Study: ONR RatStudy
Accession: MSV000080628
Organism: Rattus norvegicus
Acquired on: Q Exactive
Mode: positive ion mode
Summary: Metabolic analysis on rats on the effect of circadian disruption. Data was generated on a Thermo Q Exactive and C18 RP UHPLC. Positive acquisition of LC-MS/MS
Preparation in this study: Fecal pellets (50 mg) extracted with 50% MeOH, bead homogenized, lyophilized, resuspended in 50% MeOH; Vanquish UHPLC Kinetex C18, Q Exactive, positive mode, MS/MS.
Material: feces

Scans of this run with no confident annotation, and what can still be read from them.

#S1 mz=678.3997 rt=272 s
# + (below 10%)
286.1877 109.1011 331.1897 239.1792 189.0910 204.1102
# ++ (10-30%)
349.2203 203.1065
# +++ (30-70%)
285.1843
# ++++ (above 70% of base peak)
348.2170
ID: Best ion formula, uncertain: C40H56NO8+. Another ion of the same compound would help confirm this.
Fragment ions: 109.1011 = C8H13+; 203.1065 = C13H15O2+; 285.1843 = C19H25O2+; 348.2170 = C20H30NO4+

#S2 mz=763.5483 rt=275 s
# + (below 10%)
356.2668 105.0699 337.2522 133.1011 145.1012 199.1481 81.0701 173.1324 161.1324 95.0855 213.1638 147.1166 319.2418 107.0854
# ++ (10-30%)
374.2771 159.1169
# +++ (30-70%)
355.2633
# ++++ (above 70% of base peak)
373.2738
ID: Low-mass fragments fit 159.1169 C12H15+, 105.0699 C8H9+.

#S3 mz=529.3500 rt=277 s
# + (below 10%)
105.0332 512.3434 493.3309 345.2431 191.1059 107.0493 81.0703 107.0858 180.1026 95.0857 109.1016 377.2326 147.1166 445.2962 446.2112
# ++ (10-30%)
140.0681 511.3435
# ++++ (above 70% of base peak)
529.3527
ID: C30H50NaO6+; most likely C30H50O6 as [M+Na]+. No structure assigned.
Fragment ions: 81.0703 = C6H9+; 95.0857 = C7H11+; 105.0332 = C7H5O+; 107.0493 = C7H7O+; 107.0858 = C8H11+; 109.1016 = C8H13+; 147.1166 = C11H15+; 191.1059 = C12H15O2+; 345.2431 = C22H33O3+; 445.2962 = C27H41O5+ (loss of C3H9NaO); 512.3434 = C30H49NaO5+•; 529.3527 = C30H50NaO6+ (precursor)

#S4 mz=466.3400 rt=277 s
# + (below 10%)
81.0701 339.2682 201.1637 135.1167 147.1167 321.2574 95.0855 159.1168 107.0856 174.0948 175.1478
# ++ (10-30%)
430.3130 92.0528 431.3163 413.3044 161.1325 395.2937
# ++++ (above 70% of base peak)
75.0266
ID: Low-mass fragments fit 161.1325 C12H17+, 159.1168 C12H15+, 147.1167 C11H15+, 135.1167 C10H15+, 107.0856 C8H11+, 95.0855 C7H11+, 81.0701 C6H9+.

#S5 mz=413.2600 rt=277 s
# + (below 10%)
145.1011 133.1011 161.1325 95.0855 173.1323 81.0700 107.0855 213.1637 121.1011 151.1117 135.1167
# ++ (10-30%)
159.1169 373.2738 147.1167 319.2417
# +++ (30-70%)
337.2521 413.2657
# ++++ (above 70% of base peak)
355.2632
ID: Low-mass fragments fit 173.1323 C13H17+, 161.1325 C12H17+, 159.1169 C12H15+, 147.1167 C11H15+, 145.1011 C11H13+, 135.1167 C10H15+, 133.1011 C10H13+, 107.0855 C8H11+, 95.0855 C7H11+, 81.0700 C6H9+.

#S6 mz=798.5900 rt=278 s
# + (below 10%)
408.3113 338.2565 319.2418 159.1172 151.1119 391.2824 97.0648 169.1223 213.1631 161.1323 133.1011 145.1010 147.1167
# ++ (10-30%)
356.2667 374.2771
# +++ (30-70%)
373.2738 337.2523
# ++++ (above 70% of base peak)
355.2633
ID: Tentatively 7alpha-hydroxy-3-oxo-5beta-cholan-24-oate, CC(CCC(=O)O)C1CCC2C3C(O)CC4CC(=O)CCC4(C)C3CCC12C or a related isomer (C24H38O4, [2M+NH4]+). Likely class: Steroids and steroid derivatives. Another ion of the same compound would help confirm this.
Fragment ions: 151.1119 = C10H15O+; 159.1172 = C12H15+; 319.2418 = C24H31+; 337.2523 = C24H33O+; 355.2633 = C24H35O2+; 373.2738 = C24H37O3+; 408.3113 = C24H42NO4+

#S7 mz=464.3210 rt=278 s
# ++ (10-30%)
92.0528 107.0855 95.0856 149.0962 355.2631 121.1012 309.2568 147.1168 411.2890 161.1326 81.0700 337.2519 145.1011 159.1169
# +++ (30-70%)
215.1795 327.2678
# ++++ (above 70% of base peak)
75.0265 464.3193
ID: C27H46NO3S+; most likely C27H45NO3S as [M+H]+. No structure assigned.
Fragment ions: 75.0265 = C3H7S+; 81.0700 = C6H9+; 92.0528 = C3H10NS+; 95.0856 = C7H11+; 107.0855 = C8H11+; 145.1011 = C11H13+; 147.1168 = C11H15+; 149.0962 = C10H13O+; 159.1169 = C12H15+; 161.1326 = C12H17+; 215.1795 = C16H23+; 309.2568 = C23H33+; 327.2678 = C23H35O+; 337.2519 = C24H33O+; 355.2631 = C24H35O2+; 464.3193 = C27H46NO3S+ (precursor)
Structure candidates for C27H45NO3S [M+H]+, most likely first: CSCCNC(=O)CCC(C)C1CCC2C3CCC4CC(O)CCC4(C)C3CC(=O)C12C (in silico) 12%; not listed 88%

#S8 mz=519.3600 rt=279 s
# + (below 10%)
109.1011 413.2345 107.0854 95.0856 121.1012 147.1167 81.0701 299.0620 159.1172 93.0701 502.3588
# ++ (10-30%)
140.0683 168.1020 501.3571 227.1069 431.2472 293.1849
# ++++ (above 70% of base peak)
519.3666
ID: Low-mass fragments fit 159.1172 C12H15+, 147.1167 C11H15+, 109.1011 C8H13+, 107.0854 C8H11+, 95.0856 C7H11+, 93.0701 C7H9+, 81.0701 C6H9+.
